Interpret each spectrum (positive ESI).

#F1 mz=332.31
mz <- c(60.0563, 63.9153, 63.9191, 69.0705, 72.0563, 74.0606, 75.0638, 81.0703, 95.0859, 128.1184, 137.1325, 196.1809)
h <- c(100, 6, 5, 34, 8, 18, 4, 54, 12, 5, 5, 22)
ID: By mass alone: 95.0859 C7H11+, 81.0703 C6H9+, 74.0606 C3H8NO+, 69.0705 C5H9+. No confident formula. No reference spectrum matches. It comes off at 330 s.

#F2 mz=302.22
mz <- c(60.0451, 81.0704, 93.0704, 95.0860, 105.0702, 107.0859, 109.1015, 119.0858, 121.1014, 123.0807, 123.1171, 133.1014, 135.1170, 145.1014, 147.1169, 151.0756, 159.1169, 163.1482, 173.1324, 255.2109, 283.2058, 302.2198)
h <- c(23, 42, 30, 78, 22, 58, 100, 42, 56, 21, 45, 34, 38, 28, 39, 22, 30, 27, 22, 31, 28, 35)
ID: Best ion formula, uncertain: C20H29O2+. The selected precursor is its M+1 isotope peak. Confidence 0.76. It comes off at 329 s.

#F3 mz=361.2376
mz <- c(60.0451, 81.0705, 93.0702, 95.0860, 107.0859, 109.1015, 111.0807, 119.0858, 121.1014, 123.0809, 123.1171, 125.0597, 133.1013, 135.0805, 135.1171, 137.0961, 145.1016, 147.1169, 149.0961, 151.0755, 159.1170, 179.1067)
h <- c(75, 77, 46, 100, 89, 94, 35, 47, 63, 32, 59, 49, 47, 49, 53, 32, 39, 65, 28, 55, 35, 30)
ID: By mass alone: 149.0961 C10H13O+, 137.0961 C9H13O+, 135.0805 C9H11O+, 125.0597 C7H9O2+, 123.0809 C8H11O+, 119.0858 C9H11+, 111.0807 C7H11O+, 109.1015 C8H13+, 107.0859 C8H11+, 95.0860 C7H11+, 93.0702 C7H9+, 81.0705 C6H9+, 60.0451 C2H6NO+. No confident formula. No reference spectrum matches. It comes off at 328 s.

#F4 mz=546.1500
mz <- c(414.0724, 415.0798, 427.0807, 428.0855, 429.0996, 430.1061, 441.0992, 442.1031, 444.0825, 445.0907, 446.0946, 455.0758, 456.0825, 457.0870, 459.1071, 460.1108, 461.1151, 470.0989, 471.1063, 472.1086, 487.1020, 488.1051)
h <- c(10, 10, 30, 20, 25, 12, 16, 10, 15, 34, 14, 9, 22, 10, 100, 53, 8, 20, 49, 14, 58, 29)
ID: Best ion formula, uncertain: C30H25O10+. The selected precursor is its M+1 isotope peak. It comes off at 329 s.

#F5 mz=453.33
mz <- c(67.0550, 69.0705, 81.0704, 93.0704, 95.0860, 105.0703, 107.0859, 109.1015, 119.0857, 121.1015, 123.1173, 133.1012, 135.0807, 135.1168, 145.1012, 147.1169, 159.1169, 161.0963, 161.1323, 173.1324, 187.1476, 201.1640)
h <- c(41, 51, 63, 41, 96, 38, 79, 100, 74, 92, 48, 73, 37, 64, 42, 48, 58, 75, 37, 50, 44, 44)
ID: By mass alone: 173.1324 C13H17+, 135.0807 C9H11O+, 119.0857 C9H11+, 109.1015 C8H13+, 107.0859 C8H11+, 105.0703 C8H9+, 95.0860 C7H11+, 93.0704 C7H9+, 81.0704 C6H9+, 69.0705 C5H9+, 67.0550 C5H7+. No confident formula. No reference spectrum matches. It comes off at 328 s.

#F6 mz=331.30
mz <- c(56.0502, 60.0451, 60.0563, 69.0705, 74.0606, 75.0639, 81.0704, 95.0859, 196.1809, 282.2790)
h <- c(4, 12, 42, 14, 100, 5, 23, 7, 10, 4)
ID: By mass alone: 95.0859 C7H11+, 81.0704 C6H9+, 74.0606 C3H8NO+, 69.0705 C5H9+, 60.0451 C2H6NO+. No confident formula. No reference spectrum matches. It comes off at 328 s.

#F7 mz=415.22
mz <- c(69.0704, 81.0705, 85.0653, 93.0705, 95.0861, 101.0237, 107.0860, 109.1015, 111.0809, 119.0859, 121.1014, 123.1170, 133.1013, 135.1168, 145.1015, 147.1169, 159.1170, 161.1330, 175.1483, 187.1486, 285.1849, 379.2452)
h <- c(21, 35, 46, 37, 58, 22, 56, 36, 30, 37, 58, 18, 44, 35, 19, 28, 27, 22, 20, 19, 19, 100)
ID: By mass alone: 119.0859 C9H11+, 111.0809 C7H11O+, 109.1015 C8H13+, 107.0860 C8H11+, 101.0237 C4H5O3+, 95.0861 C7H11+, 93.0705 C7H9+, 85.0653 C5H9O+, 81.0705 C6H9+, 69.0704 C5H9+. No confident formula. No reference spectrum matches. It comes off at 330 s.

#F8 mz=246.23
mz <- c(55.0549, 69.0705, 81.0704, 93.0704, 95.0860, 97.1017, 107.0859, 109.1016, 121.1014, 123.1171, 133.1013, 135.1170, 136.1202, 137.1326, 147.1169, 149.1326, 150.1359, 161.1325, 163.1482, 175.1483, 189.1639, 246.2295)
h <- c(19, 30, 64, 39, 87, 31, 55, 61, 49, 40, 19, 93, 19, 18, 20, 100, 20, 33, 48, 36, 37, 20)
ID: Best ion formula, uncertain: C18H29+. The selected precursor is its M+1 isotope peak. Confidence 0.71. It comes off at 329 s.

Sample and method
Sample origin: Euphorbiaceae
MS platform: Q-Exactive Plus
Preparation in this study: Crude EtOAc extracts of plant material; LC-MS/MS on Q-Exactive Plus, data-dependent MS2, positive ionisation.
Method: Q-Exactive Plus, ddMS2, positive mode
Setting: New Caledonia
Extract: ethyl acetate
Material: plant crude extract
Title: New Caledonian Euphorbiaceae part2
Accession: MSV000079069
